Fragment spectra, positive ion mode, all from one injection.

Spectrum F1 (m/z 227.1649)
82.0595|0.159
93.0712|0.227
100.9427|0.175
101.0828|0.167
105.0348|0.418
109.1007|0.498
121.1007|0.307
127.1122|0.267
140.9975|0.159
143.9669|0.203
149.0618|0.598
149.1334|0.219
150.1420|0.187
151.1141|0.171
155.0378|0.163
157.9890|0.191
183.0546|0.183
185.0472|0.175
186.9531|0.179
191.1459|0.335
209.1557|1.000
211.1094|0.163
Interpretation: C13H23O3+; most likely C13H22O3 as [M+H]+. No structure assigned. Eluted at 3.7 min.

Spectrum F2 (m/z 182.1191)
80.0610|0.053
82.0640|0.228
83.0008|0.045 "C3HNO2+•"
88.9315|0.049
94.0648|0.061 "C6H8N+ loss of C4H8O2"
119.0867|0.050 "C9H11+ loss of CH5NO2"
120.0816|0.116 "C8H10N+ loss of C2H6O2"
123.0809|0.288 "C8H11O+ loss of C2H5NO"
133.1088|0.043
135.1070|0.076
136.1122|0.063 "C9H14N+ loss of CH2O2"
141.9546|0.064
142.0625|0.054
142.9624|0.049
147.0576|0.050
149.0771|0.073
155.0694|0.060
158.9622|0.072
164.1080|0.423 "C10H14NO+ loss of H2O"
165.1121|0.081
166.1233|0.047
182.1192|1.000 "C10H16NO2+ (precursor)"
Interpretation: Tentative composition C10H16NO2+. A better scan would help confirm this. Confidence 0.79. Eluted at 3.3 min.

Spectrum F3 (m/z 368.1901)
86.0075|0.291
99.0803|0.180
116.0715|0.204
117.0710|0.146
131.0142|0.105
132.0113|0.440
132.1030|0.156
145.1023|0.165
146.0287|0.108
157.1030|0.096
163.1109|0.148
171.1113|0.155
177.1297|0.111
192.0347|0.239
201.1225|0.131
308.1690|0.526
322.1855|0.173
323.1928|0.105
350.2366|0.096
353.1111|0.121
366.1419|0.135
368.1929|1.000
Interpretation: Neutral losses: CH2O2 to 322.1855, C2H4O2 to 308.1690. Fragments with one fitting formula: 145.1023 C11H13+, 132.1030 C6H14NO2+, 116.0715 C5H10NO2+. Formula: undetermined. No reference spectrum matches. Eluted at 3.6 min.

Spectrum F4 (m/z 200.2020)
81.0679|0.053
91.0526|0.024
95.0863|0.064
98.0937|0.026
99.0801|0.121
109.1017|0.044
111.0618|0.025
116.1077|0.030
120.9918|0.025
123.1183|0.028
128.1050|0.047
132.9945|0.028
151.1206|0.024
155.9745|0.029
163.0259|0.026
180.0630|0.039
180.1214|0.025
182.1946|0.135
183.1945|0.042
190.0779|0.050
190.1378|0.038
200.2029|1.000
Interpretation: Tentative composition C12H26NO+. Eluted at 3.3 min.

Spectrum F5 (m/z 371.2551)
80.0489|0.047 "C5H6N+"
84.0805|0.113 "C5H10N+"
107.0862|0.053 "C8H11+"
109.0653|0.042 "C7H9O+"
122.0972|0.324 "C8H12N+"
134.0970|0.053 "C9H12N+"
138.1286|0.047 "C9H16N+"
154.0876|0.066 "C8H12NO2+"
156.1006|0.073
190.1599|0.332 "C13H20N+"
191.1627|0.044
192.1766|0.330
193.1791|0.044
198.1151|0.231 "C13H14N2+•"
216.1230|0.213 "C10H18NO4+"
335.2330|0.415 "C19H31N2O3+ loss of 2 H2O"
336.2331|0.056
353.2451|1.000 "C19H33N2O4+ loss of H2O"
354.2514|0.132
369.2411|0.067
369.2710|0.073
371.2564|0.389 "C19H35N2O5+ (precursor)"
Interpretation: C19H35N2O5+; most likely C19H34N2O5 as [M+H]+. No structure assigned. Confidence 0.89. Eluted at 3.1 min.

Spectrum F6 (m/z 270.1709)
98.0959|0.076 "C6H12N+"
100.0762|0.231 "C5H10NO+"
107.0861|0.032
126.0919|1.000 "C7H12NO+"
127.0936|0.086
224.1676|0.030
251.1301|0.094
252.1589|0.210
253.1643|0.069
Interpretation: C14H24NO4+; most likely C14H23NO4 as [M+H]+. No structure assigned. A better scan would help confirm this. Confidence 0.75. Eluted at 3.4 min.

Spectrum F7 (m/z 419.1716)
115.0556|0.110 "C9H7+"
117.0703|0.080 "C9H9+"
145.0652|0.320 "C10H9O+"
146.0717|0.074
156.0584|0.123 "C11H8O+•"
159.0816|0.076 "C11H11O+"
167.0718|0.424 "C9H11O3+"
173.0598|0.576 "C11H9O2+"
187.0768|0.074 "C12H11O2+"
190.0629|0.270 "C11H10O3+•"
203.0715|0.090 "C12H11O3+"
205.0880|1.000
206.0924|0.093
208.0538|0.077
217.0873|0.649 "C13H13O3+"
223.0987|0.077
235.0968|0.320 "C13H15O4+"
247.0973|0.101 "C14H15O4+"
265.1066|0.126
315.0854|0.132
330.1107|0.117 "C18H18O6+•"
383.1537|0.142
Interpretation: Tentatively syringaresinol, COc1cc(C2OCC3C(c4cc(OC)c(O)c(OC)c4)OCC23)cc(OC)c1O (C22H26O8, [M+H]+). Likely class: Furanoid lignans. Confidence 0.68. Eluted at 3.2 min.
Ranked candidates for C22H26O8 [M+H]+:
syringaresinol, COc1cc(C2OCC3C(c4cc(OC)c(O)c(OC)c4)OCC23)cc(OC)c1O 0.68
COc1cc(O)cc(OC)c1C1OCC2C(c3c(OC)cc(O)cc3OC)OCC12 0.05
not listed 0.27

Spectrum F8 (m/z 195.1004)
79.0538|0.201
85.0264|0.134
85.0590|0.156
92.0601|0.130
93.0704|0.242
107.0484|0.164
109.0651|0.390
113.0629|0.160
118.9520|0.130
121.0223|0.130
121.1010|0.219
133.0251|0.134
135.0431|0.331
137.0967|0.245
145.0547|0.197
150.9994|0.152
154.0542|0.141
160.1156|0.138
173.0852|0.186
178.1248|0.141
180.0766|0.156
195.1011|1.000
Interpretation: Tentative composition C9H16NaO3+. Another ion of the same compound would help confirm this. Eluted at 3.4 min.

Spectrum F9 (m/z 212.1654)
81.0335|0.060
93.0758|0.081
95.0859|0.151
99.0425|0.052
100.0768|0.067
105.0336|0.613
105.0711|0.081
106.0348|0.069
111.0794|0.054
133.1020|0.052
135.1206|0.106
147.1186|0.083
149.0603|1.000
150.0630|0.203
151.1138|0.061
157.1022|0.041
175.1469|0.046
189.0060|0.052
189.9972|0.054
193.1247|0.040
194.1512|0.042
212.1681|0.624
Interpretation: Fragments with one fitting formula: 95.0859 C7H11+, 81.0335 C5H5O+. Formula: undetermined. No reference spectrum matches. Eluted at 3.7 min.

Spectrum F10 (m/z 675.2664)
137.0601|0.131 "C8H9O2+"
151.0397|1.000 "C8H7O3+"
152.0430|0.076
169.0510|0.092 "C8H9O4+"
181.0508|0.154 "C9H9O4+"
313.0941|0.174 "C14H17O8+"
314.0951|0.034
351.2155|0.037
Interpretation: [M+H]+ of C34H42O14; a weak lead is COc1cc(CC(CO)C(CO)Cc2ccc(OC3OC(COC(=O)c4ccc(O)c(OC)c4)C(O)C(O)C3O)c(OC)c2)ccc1O or something close to it. Likely class: Lignan glycosides. Confidence 0.52. Eluted at 3.1 min.
Ranked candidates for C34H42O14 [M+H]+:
COc1cc(CC(CO)C(CO)Cc2ccc(OC3OC(COC(=O)c4ccc(O)c(OC)c4)C(O)C(O)C3O)c(OC)c2)ccc1O 0.41
not listed 0.59

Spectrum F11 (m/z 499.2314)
81.0690|0.058
109.1034|0.056
117.0718|0.042
119.0856|0.051 "C9H11+"
135.0818|0.050 "C9H11O+"
145.0999|0.069
147.1149|0.058
160.1174|0.046
165.0909|0.082 "C10H13O2+"
168.0975|0.046
173.1327|0.057 "C13H17+"
175.1143|0.075
253.1944|0.068
261.1104|1.000 "C13H18NaO4+"
262.1161|0.145
281.2351|0.051
381.3145|0.093
399.3236|0.169
400.3351|0.048
417.3395|0.075
497.1901|0.057
497.3262|0.046
Interpretation: Tentative composition C26H36NaO8+. A better scan would help confirm this. Confidence 0.84. Eluted at 3.6 min.

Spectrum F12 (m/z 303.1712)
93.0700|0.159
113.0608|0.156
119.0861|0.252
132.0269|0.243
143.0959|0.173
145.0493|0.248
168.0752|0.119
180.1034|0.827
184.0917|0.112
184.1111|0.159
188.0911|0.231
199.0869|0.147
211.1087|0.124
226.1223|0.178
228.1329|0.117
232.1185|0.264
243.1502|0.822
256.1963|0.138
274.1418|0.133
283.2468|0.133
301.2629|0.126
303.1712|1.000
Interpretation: Tentative composition C17H23N2O3+. A better scan would help confirm this. Eluted at 3.6 min.

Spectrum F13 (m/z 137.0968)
81.0394|0.048
81.0702|0.046 "C6H9+ loss of C3H4O"
82.0368|0.069
91.0574|0.046
93.0682|0.071
95.0487|0.309 "C6H7O+ loss of C3H6"
95.0879|0.148
96.0535|0.062
100.0260|0.061
107.0857|0.099 "C8H11+ loss of CH2O"
109.0442|0.066
109.0659|0.058 "C7H9O+ loss of C2H4"
109.1019|0.429 "C8H13+ loss of CO"
127.0184|0.058
137.0972|1.000 "C9H13O+ (precursor)"
Interpretation: Ion formula C9H13O+; adduct and structure open. A better scan would help confirm this. Confidence 0.97. Eluted at 3.8 min.

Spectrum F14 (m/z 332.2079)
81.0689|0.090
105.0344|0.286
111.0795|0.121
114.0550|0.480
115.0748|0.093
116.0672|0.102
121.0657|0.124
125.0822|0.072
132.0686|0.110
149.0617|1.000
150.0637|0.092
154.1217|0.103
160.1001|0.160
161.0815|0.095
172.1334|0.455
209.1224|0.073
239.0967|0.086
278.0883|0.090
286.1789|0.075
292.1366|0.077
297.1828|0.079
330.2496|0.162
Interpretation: Fragments with one fitting formula: 161.0815 C7H13O4+, 125.0822 C5H9N4+, 121.0657 C8H9O+, 114.0550 C5H8NO2+. Formula: undetermined. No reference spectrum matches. Eluted at 3.2 min.

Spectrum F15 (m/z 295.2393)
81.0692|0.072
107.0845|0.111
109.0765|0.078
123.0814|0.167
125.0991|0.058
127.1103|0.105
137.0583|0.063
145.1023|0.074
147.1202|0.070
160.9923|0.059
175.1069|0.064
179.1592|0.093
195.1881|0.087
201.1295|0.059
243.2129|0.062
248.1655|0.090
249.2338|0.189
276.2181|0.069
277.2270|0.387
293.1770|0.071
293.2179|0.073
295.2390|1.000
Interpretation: Tentative composition C17H31N2O2+. Eluted at 3.3 min.

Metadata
Source: Homo sapiens
Mass spectrometer: maXis
Study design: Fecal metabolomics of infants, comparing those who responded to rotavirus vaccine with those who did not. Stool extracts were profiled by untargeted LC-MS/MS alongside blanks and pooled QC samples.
This injection: extract: 90% ethanol; clinical group: rotavirus vaccine responder; cesarean delivery: No; treatment: antibiotic use: Never; material: stool
Data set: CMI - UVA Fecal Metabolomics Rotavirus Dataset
